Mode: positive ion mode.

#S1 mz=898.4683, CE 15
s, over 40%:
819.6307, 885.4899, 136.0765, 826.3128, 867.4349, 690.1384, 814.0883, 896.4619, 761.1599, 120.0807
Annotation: No annotation. The spectrum may be mixed. RT 569 s.

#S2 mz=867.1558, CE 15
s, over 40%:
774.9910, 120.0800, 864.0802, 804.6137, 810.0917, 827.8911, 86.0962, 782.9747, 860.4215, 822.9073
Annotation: By mass alone: 86.0962 C5H12N+. Possible markers: 86.0962 (leucine or isoleucine immonium). The spectrum may be mixed. RT 571 s.

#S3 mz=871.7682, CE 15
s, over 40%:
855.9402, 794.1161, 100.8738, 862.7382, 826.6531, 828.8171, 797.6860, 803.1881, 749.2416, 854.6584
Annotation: Unassigned. The spectrum may be mixed. RT 573 s.

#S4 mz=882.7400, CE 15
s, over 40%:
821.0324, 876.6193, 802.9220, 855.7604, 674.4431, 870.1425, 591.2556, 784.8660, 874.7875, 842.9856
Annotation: No confident match or formula. The spectrum may be mixed. RT 578 s.

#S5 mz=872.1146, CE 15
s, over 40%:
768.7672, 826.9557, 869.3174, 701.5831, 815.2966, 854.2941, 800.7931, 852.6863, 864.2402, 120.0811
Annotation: Unassigned. The spectrum may be mixed. RT 578 s.

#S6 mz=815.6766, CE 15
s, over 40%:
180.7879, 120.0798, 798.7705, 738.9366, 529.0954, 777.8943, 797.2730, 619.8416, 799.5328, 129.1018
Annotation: Unknown. The spectrum may be mixed. RT 580 s.

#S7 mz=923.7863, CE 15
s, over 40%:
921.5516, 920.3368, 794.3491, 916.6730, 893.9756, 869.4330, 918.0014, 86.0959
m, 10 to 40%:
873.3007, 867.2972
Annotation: By mass alone: 86.0959 C5H12N+. Possible markers: 86.0959 (leucine or isoleucine immonium). The spectrum may be mixed. RT 584 s.

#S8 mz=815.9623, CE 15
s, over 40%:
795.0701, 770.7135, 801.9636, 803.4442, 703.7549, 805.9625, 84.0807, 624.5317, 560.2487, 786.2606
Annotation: By mass alone: 84.0807 C5H10N+. Possible markers: 84.0807 (lysine or pipecolate immonium). The spectrum may be mixed. RT 586 s.

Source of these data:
Mass spectrometer: Waters SYNAPT G2-S
